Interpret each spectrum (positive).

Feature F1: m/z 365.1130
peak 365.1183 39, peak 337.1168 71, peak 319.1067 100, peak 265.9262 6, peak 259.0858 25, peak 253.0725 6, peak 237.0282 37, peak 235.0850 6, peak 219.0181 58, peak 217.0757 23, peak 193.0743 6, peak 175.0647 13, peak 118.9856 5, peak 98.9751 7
Precursor loses CO to 337.1168, CH2O2 to 319.1067. Candidate ion formulas, none certain: C12H21N4O7S+ (score 0.34, explains 92%). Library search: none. Elutes at 116 s.

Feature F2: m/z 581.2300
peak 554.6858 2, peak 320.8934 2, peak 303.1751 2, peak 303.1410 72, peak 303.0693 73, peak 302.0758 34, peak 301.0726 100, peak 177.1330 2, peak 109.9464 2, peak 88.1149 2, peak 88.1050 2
Candidate ion formulas, none certain: C22H37N4O14+ (score 0.12, explains 81%). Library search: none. Elutes at 118 s.

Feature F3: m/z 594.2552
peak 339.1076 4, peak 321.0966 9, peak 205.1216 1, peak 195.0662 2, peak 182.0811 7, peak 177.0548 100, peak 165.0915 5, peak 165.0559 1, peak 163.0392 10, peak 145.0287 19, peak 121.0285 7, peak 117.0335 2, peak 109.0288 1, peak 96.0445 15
Candidate ion formulas, none certain: C29H40NO12+ (score 0.79, explains 95%). If right, neutral C29H36O12, [M+NH4]+. Assuming C29H40NO12+: assigned ions: 321.0966 C16H17O7+, 182.0811 C9H12NO3+, 177.0548 C10H9O3+, 165.0915 C10H13O2+, 163.0392 C9H7O3+, 145.0287 C9H5O2+, 121.0285 C7H5O2+. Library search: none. Elutes at 180 s.

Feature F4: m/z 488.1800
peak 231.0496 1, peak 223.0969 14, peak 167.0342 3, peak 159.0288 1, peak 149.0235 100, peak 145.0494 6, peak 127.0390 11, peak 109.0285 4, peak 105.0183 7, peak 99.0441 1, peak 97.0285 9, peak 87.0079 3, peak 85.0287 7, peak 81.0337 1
Small ions: 127.0390 C6H7O3+, 105.0183 C3H5O4+, 97.0285 C5H5O2+, 85.0287 C4H5O2+. Candidate ion formulas, none certain: C25H27N3NaO6+ (score 0.10, explains 100%). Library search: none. Elutes at 206 s.

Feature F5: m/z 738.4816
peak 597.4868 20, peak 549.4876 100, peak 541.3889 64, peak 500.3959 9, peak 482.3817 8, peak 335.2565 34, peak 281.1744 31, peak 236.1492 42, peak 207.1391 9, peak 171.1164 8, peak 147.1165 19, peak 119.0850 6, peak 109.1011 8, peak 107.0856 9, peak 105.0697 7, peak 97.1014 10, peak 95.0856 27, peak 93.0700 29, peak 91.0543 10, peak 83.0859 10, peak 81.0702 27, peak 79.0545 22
Small ions: 171.1164 C13H15+, 147.1165 C11H15+, 119.0850 C9H11+, 109.1011 C8H13+, 107.0856 C8H11+, 105.0697 C8H9+, 97.1014 C7H13+, 95.0856 C7H11+, 93.0700 C7H9+, 91.0543 C7H7+, 83.0859 C6H11+, 81.0702 C6H9+, 79.0545 C6H7+. Formula: undetermined. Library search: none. Elutes at 336 s.

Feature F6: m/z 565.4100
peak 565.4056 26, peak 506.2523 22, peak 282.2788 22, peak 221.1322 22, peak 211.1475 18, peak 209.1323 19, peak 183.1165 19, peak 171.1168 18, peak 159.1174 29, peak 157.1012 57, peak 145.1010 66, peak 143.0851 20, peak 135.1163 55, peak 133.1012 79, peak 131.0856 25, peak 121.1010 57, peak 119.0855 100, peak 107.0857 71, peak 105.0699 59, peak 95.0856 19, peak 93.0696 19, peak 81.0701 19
Candidate ion formulas, none certain: C33H57O7+ (score 0.84, explains 92%). If right, neutral C33H56O7, [M+H]+. Assuming C33H57O7+: assigned ions: 221.1322 C17H17+, 211.1475 C16H19+, 209.1323 C16H17+, 183.1165 C14H15+, 171.1168 C13H15+, 159.1174 C12H15+, 157.1012 C12H13+, 145.1010 C11H13+, 143.0851 C11H11+, 135.1163 C10H15+, 133.1012 C10H13+, 131.0856 C10H11+, 121.1010 C9H13+, 119.0855 C9H11+, 107.0857 C8H11+, 105.0699 C8H9+, 95.0856 C7H11+, 93.0696 C7H9+, 81.0701 C6H9+. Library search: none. Elutes at 339 s.

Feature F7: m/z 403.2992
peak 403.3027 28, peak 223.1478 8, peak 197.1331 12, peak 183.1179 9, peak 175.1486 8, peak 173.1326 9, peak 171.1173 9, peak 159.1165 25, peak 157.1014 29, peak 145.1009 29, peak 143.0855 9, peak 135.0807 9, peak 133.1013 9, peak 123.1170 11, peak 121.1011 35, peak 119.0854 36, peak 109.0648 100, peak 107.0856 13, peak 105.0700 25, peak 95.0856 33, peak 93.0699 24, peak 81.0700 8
Candidate ion formulas, none certain: C29H39O+ (score 0.69, explains 97%); C21H43N2O3S+ (score 0.29, explains 97%). Assuming C29H39O+: peaks explained: 223.1478 C17H19+, 197.1331 C15H17+, 183.1179 C14H15+, 175.1486 C13H19+, 173.1326 C13H17+, 171.1173 C13H15+, 159.1165 C12H15+, 157.1014 C12H13+, 145.1009 C11H13+, 143.0855 C11H11+, 135.0807 C9H11O+, 133.1013 C10H13+, 123.1170 C9H15+, 121.1011 C9H13+, 119.0854 C9H11+, 109.0648 C7H9O+, 107.0856 C8H11+, 105.0700 C8H9+, 95.0856 C7H11+, 93.0699 C7H9+, 81.0700 C6H9+. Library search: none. Elutes at 361 s.

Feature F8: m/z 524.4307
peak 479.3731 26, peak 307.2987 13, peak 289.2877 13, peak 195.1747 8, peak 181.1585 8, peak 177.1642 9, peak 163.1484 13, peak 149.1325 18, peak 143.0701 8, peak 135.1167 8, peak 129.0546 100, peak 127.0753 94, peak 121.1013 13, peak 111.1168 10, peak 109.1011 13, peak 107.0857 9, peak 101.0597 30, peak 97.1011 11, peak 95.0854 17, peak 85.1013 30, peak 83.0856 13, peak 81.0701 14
Tentative composition C31H58NO5+. Elutes at 364 s.
Annotated peaks: m/z 81.0701 C6H9+; m/z 83.0856 C6H11+; m/z 85.1013 C6H13+; m/z 95.0854 C7H11+; m/z 97.1011 C7H13+; m/z 101.0597 C5H9O2+; m/z 107.0857 C8H11+; m/z 109.1011 C8H13+; m/z 111.1168 C8H15+; m/z 121.1013 C9H13+; m/z 127.0753 C7H11O2+; m/z 129.0546 C6H9O3+; m/z 135.1167 C10H15+; m/z 143.0701 C7H11O3+; m/z 149.1325 C11H17+; m/z 163.1484 C12H19+; m/z 177.1642 C13H21+; m/z 181.1585 C12H21O+; m/z 195.1747 C13H23O+; m/z 307.2987 C21H39O+; m/z 479.3731 C29H51O5+

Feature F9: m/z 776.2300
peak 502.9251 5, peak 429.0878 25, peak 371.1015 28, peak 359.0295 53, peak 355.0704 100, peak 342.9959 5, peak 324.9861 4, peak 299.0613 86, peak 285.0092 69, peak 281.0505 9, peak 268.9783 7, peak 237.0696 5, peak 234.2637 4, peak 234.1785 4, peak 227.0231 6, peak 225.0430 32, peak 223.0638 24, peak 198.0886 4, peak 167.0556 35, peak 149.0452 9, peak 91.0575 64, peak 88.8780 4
Likely siloxane background ion. Elutes at 376 s.

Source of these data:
Source: Cucumis melo
Instrument: Q Exactive
Sample metadata: treatment: Pseudomonas 1606; material: leaf 3
Dataset: bacterized plants
Repository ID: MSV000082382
